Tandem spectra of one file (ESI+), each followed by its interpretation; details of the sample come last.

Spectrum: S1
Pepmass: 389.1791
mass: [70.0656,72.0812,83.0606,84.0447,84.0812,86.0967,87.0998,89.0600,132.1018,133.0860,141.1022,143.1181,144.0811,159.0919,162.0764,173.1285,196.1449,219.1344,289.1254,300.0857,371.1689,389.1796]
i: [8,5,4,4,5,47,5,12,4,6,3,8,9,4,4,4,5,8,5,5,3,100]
Low-mass fragments fit 159.0919 C10H11N2+, 144.0811 C10H10N+, 143.1181 C7H15N2O+, 89.0600 C4H9O2+, 86.0967 C5H12N+, 84.0812 C5H10N+, 84.0447 C4H6NO+, 83.0606 C4H7N2+, 72.0812 C4H10N+, 70.0656 C4H8N+. Retention 8.1 min.

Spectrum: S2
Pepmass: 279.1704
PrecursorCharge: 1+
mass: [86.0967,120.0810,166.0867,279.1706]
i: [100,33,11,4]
Tentatively H-Leu-Phe-OH, CC(C)CC(N)C(=O)NC(Cc1ccccc1)C(=O)O or a related isomer (C15H22N2O3, [M+H]+). Confidence 0.53. Retention 8.1 min.
Possible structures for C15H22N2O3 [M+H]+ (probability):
  H-Leu-Phe-OH, CC(C)CC(N)C(=O)NC(Cc1ccccc1)C(=O)O, p=0.53
  H-Ile-Phe, CCC(C)C(N)C(=O)NC(Cc1ccccc1)C(=O)O, p=0.06
  none of these, p=0.41
Assigned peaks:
  279.1706 C15H23N2O3+ precursor
  166.0867 C9H12NO2+ (C6H11NO lost)
  120.0810 C8H10N+ (C7H13NO3 lost)
  86.0967 C5H12N+ (C10H11NO3 lost)

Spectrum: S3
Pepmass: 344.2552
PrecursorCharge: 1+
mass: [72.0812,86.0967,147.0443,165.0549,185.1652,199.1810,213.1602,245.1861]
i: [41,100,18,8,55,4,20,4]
Tentatively Val-Leu-Ile, CCC(C)C(NC(=O)C(CC(C)C)NC(=O)C(N)C(C)C)C(=O)O or a related isomer (C17H33N3O4, [M+H]+). Likely class: Polypeptides. Confidence 0.52. Retention 8.1 min.
Possible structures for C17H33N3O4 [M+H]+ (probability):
  Val-Ile-Ile, CCC(C)C(NC(=O)C(NC(=O)C(N)C(C)C)C(C)CC)C(=O)O, p=0.06
  Val-Ile-Leu, CCC(C)C(NC(=O)C(N)C(C)C)C(=O)NC(CC(C)C)C(=O)O, p=0.04
  Val-Leu-Ile, CCC(C)C(NC(=O)C(CC(C)C)NC(=O)C(N)C(C)C)C(=O)O, p=0.03
  none of these, p=0.87
Assigned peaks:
  213.1602 C11H21N2O2+ (C6H13NO2 lost)
  199.1810 C11H23N2O+ (C6H11NO3 lost)
  185.1652 C10H21N2O+ (C7H13NO3 lost)
  165.0549 C9H9O3+ (C8H25N3O lost)
  147.0443 C9H7O2+ (C8H27N3O2 lost)
  86.0967 C5H12N+
  72.0812 C4H10N+

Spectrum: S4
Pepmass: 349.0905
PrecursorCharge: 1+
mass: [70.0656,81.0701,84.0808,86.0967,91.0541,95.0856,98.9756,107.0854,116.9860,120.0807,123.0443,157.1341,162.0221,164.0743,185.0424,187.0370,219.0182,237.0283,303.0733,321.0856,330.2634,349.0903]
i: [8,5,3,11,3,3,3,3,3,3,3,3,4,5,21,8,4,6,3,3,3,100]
Neutral losses: C6H10O5 to 187.0370. Low-mass fragments fit 157.1341 C8H17N2O+, 123.0443 C7H7O2+, 120.0807 C8H10N+, 107.0854 C8H11+, 95.0856 C7H11+, 91.0541 C7H7+, 86.0967 C5H12N+, 84.0808 C5H10N+, 81.0701 C6H9+, 70.0656 C4H8N+. Retention 8.1 min.

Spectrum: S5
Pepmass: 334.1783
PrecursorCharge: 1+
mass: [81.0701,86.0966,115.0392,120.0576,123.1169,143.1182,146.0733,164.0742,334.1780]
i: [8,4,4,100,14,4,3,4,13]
Ion C16H29ClNO4+, likely [M+H]+ of C16H28ClNO4; structure open. Confidence 0.78. Retention 8.1 min.
Possible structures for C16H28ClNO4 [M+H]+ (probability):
  CC1(C)CC(OC(=O)CCCC(=O)O)CC(C)(C)N1CCCl (in silico), p=0.13
  none of these, p=0.87
Assigned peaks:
  334.1780 C16H29ClNO4+ precursor
  123.1169 C9H15+
  120.0576 C5H11ClN+
  115.0392 C5H7O3+
  86.0966 C5H12N+
  81.0701 C6H9+

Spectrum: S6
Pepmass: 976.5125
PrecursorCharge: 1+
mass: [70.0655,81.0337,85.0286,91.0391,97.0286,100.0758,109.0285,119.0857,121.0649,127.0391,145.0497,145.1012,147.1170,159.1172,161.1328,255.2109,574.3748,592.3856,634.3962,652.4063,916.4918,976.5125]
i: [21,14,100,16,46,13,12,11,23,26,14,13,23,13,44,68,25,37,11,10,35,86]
Ion C47H78NO20+, likely [M+H]+ of C47H77NO20; structure open. Likely class: Steroids and steroid derivatives. Confidence 0.89. Retention 8.1 min.
Assigned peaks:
  976.5125 C47H78NO20+ precursor
  916.4918 C45H74NO18+ (C2H4O2 lost)
  652.4063 C35H58NO10+
  634.3962 C35H56NO9+
  592.3856 C33H54NO8+
  574.3748 C33H52NO7+
  255.2109 C19H27+
  161.1328 C12H17+
  159.1172 C12H15+
  147.1170 C11H15+
  145.1012 C11H13+
  145.0497 C6H9O4+
  127.0391 C6H7O3+
  121.0649 C8H9O+
  119.0857 C9H11+
  109.0285 C6H5O2+
  100.0758 C5H10NO+
  97.0286 C5H5O2+
  91.0391 C3H7O3+
  85.0286 C4H5O2+
  81.0337 C5H5O+
  70.0655 C4H8N+

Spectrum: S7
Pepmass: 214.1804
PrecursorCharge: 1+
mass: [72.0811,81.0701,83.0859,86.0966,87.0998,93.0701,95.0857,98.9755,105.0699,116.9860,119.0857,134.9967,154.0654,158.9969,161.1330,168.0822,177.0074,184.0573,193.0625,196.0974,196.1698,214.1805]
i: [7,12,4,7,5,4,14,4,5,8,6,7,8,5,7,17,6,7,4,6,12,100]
Ion C12H24NO2+, likely [M+H]+ of C12H23NO2; structure open. Confidence 0.72. Retention 8.2 min.
Possible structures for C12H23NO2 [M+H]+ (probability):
  12-aminododec-5-enoic acid, NCCCCCCC=CCCCC(=O)O, p=0.30
  none of these, p=0.70
Assigned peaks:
  214.1805 C12H24NO2+ precursor
  196.1698 C12H22NO+ (H2O lost)
  161.1330 C12H17+ (2 H2O + NH3 lost)
  119.0857 C9H11+ (C3H13NO2 lost)
  105.0699 C8H9+ (C4H15NO2 lost)
  95.0857 C7H11+ (C5H13NO2 lost)
  93.0701 C7H9+ (C5H15NO2 lost)
  86.0966 C5H12N+ (C7H12O2 lost)
  83.0859 C6H11+ (C6H13NO2 lost)
  81.0701 C6H9+ (C6H15NO2 lost)
  72.0811 C4H10N+ (C8H14O2 lost)

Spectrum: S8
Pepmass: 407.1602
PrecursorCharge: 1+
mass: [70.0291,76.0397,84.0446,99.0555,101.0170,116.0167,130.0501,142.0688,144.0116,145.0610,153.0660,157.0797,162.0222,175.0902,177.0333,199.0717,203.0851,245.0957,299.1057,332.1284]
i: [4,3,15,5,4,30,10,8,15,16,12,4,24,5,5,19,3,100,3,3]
Ion formula probably C15H27N4O7S+. Confidence 0.53. Retention 8.2 min.
Assigned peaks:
  245.0957 C10H17N2O3S+ (C5H10N2O4 lost)
  199.0717 C8H11N2O4+
  175.0902 C7H15N2OS+
  162.0222 C5H8NO3S+
  157.0797 C7H13N2S+
  153.0660 C7H9N2O2+
  145.0610 C5H9N2O3+
  144.0116 C5H6NO2S+
  142.0688 C7H12NS+
  130.0501 C5H8NO3+
  116.0167 C4H6NOS+
  99.0555 C4H7N2O+
  84.0446 C4H6NO+
  70.0291 C3H4NO+

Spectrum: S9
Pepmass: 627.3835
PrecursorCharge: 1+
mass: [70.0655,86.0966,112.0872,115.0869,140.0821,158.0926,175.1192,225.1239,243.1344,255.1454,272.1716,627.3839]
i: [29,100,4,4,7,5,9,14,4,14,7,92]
Ion formula probably C28H51N8O8+. Confidence 0.81. Retention 8.2 min.
Assigned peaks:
  627.3839 C28H51N8O8+ precursor
  272.1716 C11H22N5O3+
  225.1239 C11H17N2O3+
  175.1192 C6H15N4O2+
  158.0926 C6H12N3O2+
  140.0821 C6H10N3O+
  112.0872 C5H10N3+
  86.0966 C5H12N+
  70.0655 C4H8N+

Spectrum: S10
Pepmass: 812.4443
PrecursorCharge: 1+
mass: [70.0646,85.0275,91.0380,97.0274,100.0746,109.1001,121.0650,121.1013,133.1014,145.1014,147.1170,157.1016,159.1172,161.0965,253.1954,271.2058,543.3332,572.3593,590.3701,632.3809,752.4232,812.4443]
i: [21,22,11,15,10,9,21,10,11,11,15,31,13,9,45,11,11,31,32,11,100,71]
Ion formula probably C41H66NO15+. Confidence 0.77. Retention 8.2 min.
Assigned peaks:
  812.4443 C41H66NO15+ precursor
  752.4232 C39H62NO13+ (C2H4O2 lost)
  632.3809 C35H54NO9+ (C6H12O6 lost)
  590.3701 C33H52NO8+
  572.3593 C33H50NO7+
  543.3332 C32H47O7+
  271.2058 C19H27O+
  253.1954 C19H25+
  161.0965 C11H13O+
  159.1172 C12H15+
  157.1016 C12H13+
  147.1170 C11H15+
  145.1014 C11H13+
  133.1014 C10H13+
  121.1013 C9H13+
  121.0650 C8H9O+
  85.0275 C4H5O2+
  70.0646 C4H8N+

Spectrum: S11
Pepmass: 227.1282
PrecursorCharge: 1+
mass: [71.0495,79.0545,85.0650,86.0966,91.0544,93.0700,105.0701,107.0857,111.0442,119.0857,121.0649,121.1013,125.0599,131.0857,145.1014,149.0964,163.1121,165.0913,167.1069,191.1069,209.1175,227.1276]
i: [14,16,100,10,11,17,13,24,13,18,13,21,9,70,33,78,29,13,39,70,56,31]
[M+H]+ of C12H18O4, probably 12-hydroxyjasmonic acid, O=C(O)CC1CCC(=O)C1CC=CCCO. Confidence 0.87. Retention 8.2 min.
Possible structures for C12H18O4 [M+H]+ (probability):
  12-hydroxyjasmonic acid, O=C(O)CC1CCC(=O)C1CC=CCCO, p=0.87
  5-[2-(5-acetyloxolan-2-yl)ethyl]oxolan-2-one, CC(=O)C1CCC(CCC2CCC(=O)O2)O1, p=0.03
  none of these, p=0.10
Assigned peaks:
  227.1276 C12H19O4+ precursor
  209.1175 C12H17O3+ (H2O lost)
  191.1069 C12H15O2+ (2 H2O lost)
  167.1069 C10H15O2+ from *C1CCC(=O)C1CC=CCCO
  165.0913 C10H13O2+ (C2H6O2 lost)
  163.1121 C11H15O+ (CH2O2 + H2O lost)
  149.0964 C10H13O+ (C2H6O3 lost)
  145.1014 C11H13+ (CH6O4 lost)
  131.0857 C10H11+ (C2H8O4 lost)
  125.0599 C7H9O2+ (C5H10O2 lost)
  121.1013 C9H13+ (C3H6O4 lost)
  121.0649 C8H9O+ (C4H10O3 lost)
  119.0857 C9H11+ (C3H8O4 lost)
  111.0442 C6H7O2+ (C6H12O2 lost)
  107.0857 C8H11+ (C4H8O4 lost)
  105.0701 C8H9+ (C4H10O4 lost)
  93.0700 C7H9+ (C5H10O4 lost)
  91.0544 C7H7+ (C5H12O4 lost)
  85.0650 C5H9O+ from *CC=CCCO
  79.0545 C6H7+ (C6H12O4 lost)
  71.0495 C4H7O+ from *C=CCCO

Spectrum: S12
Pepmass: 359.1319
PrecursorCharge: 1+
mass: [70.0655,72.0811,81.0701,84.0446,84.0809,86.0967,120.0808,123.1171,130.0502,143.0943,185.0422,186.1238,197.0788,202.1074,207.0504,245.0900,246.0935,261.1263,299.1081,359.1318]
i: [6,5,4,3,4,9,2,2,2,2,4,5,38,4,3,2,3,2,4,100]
Neutral losses: C6H10O5 to 197.0788. Low-mass fragments fit 123.1171 C9H15+, 120.0808 C8H10N+, 86.0967 C5H12N+, 84.0809 C5H10N+, 84.0446 C4H6NO+, 81.0701 C6H9+, 72.0811 C4H10N+, 70.0655 C4H8N+. Retention 8.2 min.

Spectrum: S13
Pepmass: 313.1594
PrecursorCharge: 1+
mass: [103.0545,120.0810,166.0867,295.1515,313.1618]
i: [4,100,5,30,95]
Formula candidates: C11H25N2O8+ 0.72. Top candidate: [M+H]+ of C11H24N2O8. Assuming C11H25N2O8+: assigned ions: 295.1515 C11H23N2O7+, 166.0867 C9H12NO2+, 120.0810 C8H10N+. Retention 8.2 min.

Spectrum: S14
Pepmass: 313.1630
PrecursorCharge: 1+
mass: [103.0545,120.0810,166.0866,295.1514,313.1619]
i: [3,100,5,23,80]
Low-mass fragments fit 120.0810 C8H10N+. Retention 8.2 min.

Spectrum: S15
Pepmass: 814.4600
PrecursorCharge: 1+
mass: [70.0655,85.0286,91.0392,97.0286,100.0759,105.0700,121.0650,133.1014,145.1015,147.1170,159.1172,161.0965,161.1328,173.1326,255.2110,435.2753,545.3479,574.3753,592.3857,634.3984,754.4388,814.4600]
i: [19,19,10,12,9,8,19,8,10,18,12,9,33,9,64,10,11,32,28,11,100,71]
Ion C41H68NO15+, likely [M+H]+ of C41H67NO15; structure open. Confidence 0.75. Retention 8.2 min.
Assigned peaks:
  814.4600 C41H68NO15+ precursor
  754.4388 C39H64NO13+ (C2H4O2 lost)
  634.3984 C35H56NO9+ (C6H12O6 lost)
  592.3857 C33H54NO8+
  574.3753 C33H52NO7+
  545.3479 C32H49O7+
  435.2753 C25H39O6+
  255.2110 C19H27+
  173.1326 C13H17+
  161.1328 C12H17+
  161.0965 C11H13O+
  159.1172 C12H15+
  147.1170 C11H15+
  145.1015 C11H13+
  133.1014 C10H13+
  121.0650 C8H9O+
  105.0700 C8H9+
  100.0759 C5H10NO+
  97.0286 C5H5O2+
  91.0392 C3H7O3+
  85.0286 C4H5O2+
  70.0655 C4H8N+

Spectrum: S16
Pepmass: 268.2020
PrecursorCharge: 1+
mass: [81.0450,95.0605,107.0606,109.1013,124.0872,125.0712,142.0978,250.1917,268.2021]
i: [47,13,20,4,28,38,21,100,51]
[M+H]+ of C14H25N3O2; best candidate, uncertain: CCCCCCCC(=O)NC(CO)Cc1cnc[nH]1. Confidence 0.64. Retention 8.2 min.
Possible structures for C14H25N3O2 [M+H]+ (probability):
  CCCCCCCC(=O)NC(CO)Cc1cnc[nH]1, p=0.64
  none of these, p=0.36
Assigned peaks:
  268.2021 C14H26N3O2+ precursor
  250.1917 C14H24N3O+ (H2O lost)
  142.0978 C6H12N3O+ (C8H14O lost)
  125.0712 C6H9N2O+ (C8H17NO lost)
  124.0872 C6H10N3+ (C8H16O2 lost)
  109.1013 C8H13+ (C6H13N3O2 lost)
  107.0606 C6H7N2+ (C8H19NO2 lost)
  95.0605 C5H7N2+ (C9H19NO2 lost)
  81.0450 C4H5N2+ (C10H21NO2 lost)

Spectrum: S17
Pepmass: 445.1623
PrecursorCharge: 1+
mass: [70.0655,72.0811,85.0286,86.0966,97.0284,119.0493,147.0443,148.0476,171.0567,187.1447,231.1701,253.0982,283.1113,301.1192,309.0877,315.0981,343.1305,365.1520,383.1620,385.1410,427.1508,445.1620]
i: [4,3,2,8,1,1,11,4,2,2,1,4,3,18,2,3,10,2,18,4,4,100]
Ion C17H30N2NaO8S+, likely [M+Na]+ of C17H30N2O8S; structure open. Confidence 0.79. Retention 8.2 min.
Possible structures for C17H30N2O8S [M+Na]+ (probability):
  CC(O)(CC(=O)O)CC(=O)SCCNC(=O)CCNC(=O)C(O)C(C)(C)CO (in silico), p=0.15
  none of these, p=0.85
Assigned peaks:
  445.1620 C17H30N2NaO8S+ precursor
  427.1508 C17H28N2NaO7S+ (H2O lost)
  385.1410 C15H26N2NaO6S+ (C2H4O2 lost)
  383.1620 C16H28N2NaO5S+ (CH2O3 lost)
  365.1520 C16H26N2NaO4S+ (CH4O4 lost)
  343.1305 C13H24N2NaO5S+ (C4H6O3 lost)
  315.0981 C11H20N2NaO5S+ (C6H10O3 lost)
  309.0877 C12H18N2NaO4S+ (C5H12O4 lost)
  283.1113 C13H19N2O3S+ (C4H11NaO5 lost)
  253.0982 C10H18N2NaO2S+ (C7H12O6 lost)
  231.1701 C11H23N2O3+
  187.1447 C9H19N2O2+
  171.0567 C5H12N2NaOS+
  147.0443 C9H7O2+
  119.0493 C8H7O+
  97.0284 C5H5O2+
  86.0966 C5H12N+
  85.0286 C4H5O2+
  72.0811 C4H10N+
  70.0655 C4H8N+

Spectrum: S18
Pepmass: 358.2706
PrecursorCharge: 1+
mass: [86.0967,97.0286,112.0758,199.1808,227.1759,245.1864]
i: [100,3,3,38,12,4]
Ion C18H36N3O4+, likely [M+H]+ of C18H35N3O4; structure open. Confidence 0.97. Retention 8.2 min.
Possible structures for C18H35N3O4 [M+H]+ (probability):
  Leu-leu-leu, CC(C)CC(N)C(=O)NC(CC(C)C)C(=O)NC(CC(C)C)C(=O)O, p=0.15
  Ile-Ile-Ile, CCC(C)C(N)C(=O)NC(C(=O)NC(C(=O)O)C(C)CC)C(C)CC, p=0.04
  none of these, p=0.81
Assigned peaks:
  245.1864 C12H25N2O3+ (C6H11NO lost)
  227.1759 C12H23N2O2+ (C6H13NO2 lost)
  199.1808 C11H23N2O+ (C7H13NO3 lost)
  86.0967 C5H12N+

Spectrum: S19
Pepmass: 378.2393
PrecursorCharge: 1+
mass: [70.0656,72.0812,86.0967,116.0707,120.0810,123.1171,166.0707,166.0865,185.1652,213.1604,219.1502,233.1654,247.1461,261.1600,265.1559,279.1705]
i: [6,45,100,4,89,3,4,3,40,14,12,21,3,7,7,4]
Tentatively Val-Ile-Phe, CCC(C)C(NC(=O)C(N)C(C)C)C(=O)NC(Cc1ccccc1)C(=O)O or a related isomer (C20H31N3O4, [M+H]+). Confidence 0.52. Retention 8.3 min.
Possible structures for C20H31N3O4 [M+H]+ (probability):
  Val-Leu-Phe, CC(C)CC(NC(=O)C(N)C(C)C)C(=O)NC(Cc1ccccc1)C(=O)O, p=0.19
  Val-Ile-Phe, CCC(C)C(NC(=O)C(N)C(C)C)C(=O)NC(Cc1ccccc1)C(=O)O, p=0.08
  none of these, p=0.73
Assigned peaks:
  265.1559 C14H21N2O3+ (C6H11NO lost)
  261.1600 C15H21N2O2+ (C5H11NO2 lost)
  233.1654 C14H21N2O+ (C6H11NO3 lost)
  219.1502 C13H19N2O+ (C7H13NO3 lost)
  213.1604 C11H21N2O2+ (C9H11NO2 lost)
  185.1652 C10H21N2O+ (C10H11NO3 lost)
  120.0810 C8H10N+
  86.0967 C5H12N+
  72.0812 C4H10N+
  70.0656 C4H8N+

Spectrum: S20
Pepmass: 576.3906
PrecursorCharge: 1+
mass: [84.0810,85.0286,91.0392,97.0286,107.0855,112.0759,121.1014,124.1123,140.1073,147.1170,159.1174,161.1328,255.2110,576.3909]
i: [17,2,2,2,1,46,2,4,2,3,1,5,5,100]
Ion formula probably C33H54NO7+. Confidence 0.76. Retention 8.3 min.
Assigned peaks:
  576.3909 C33H54NO7+ precursor
  255.2110 C19H27+
  161.1328 C12H17+
  147.1170 C11H15+
  124.1123 C8H14N+
  112.0759 C6H10NO+
  85.0286 C4H5O2+
  84.0810 C5H10N+

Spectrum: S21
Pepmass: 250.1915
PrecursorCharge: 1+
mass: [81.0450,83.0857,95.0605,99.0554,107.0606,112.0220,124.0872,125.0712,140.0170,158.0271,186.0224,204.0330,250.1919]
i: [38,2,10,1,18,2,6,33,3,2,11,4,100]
Ion formula probably C14H24N3O+. Confidence 0.75. Retention 8.3 min.
Assigned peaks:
  250.1919 C14H24N3O+ precursor
  125.0712 C6H9N2O+ (C8H15N lost)
  124.0872 C6H10N3+ (C8H14O lost)
  107.0606 C6H7N2+ (C8H17NO lost)
  95.0605 C5H7N2+ (C9H17NO lost)
  83.0857 C6H11+ (C8H13N3O lost)
  81.0450 C4H5N2+ (C10H19NO lost)

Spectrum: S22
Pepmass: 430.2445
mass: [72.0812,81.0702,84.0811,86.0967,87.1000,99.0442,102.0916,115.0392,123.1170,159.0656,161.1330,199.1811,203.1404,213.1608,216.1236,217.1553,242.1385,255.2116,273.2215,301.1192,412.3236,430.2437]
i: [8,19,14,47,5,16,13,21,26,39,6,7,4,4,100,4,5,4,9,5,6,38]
Ion formula probably C21H36NO8+. Confidence 0.58. Retention 8.3 min.
Possible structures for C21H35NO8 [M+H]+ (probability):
  CC1(C)CC(OC(=O)CCCC(=O)O)CC(C)(C)N1CCOC(=O)CCCC(=O)O (in silico), p=0.14
  none of these, p=0.86
Assigned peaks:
  430.2437 C21H36NO8+ precursor
  273.2215 C19H29O+ (C2H7NO7 lost)
  255.2116 C19H27+ (C2H9NO8 lost)
  242.1385 C12H20NO4+ (C9H16O4 lost)
  216.1236 C10H18NO4+
  161.1330 C12H17+
  159.0656 C7H11O4+
  123.1170 C9H15+
  115.0392 C5H7O3+
  102.0916 C5H12NO+
  99.0442 C5H7O2+
  86.0967 C5H12N+
  84.0811 C5H10N+
  81.0702 C6H9+
  72.0812 C4H10N+

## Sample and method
Source: Solanum lycopersicum
Instrument: Q Exactive
Study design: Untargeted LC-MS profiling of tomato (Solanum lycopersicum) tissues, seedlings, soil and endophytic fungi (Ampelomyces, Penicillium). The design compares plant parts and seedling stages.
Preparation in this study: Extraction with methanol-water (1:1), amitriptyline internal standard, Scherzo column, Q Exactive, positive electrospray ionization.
Material: Placenta
Extract: methanol-water (1:1)
Method: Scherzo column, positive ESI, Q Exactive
Dataset: Tomato Endophyte Positive Mode
Keywords: Tomato, Endophyte
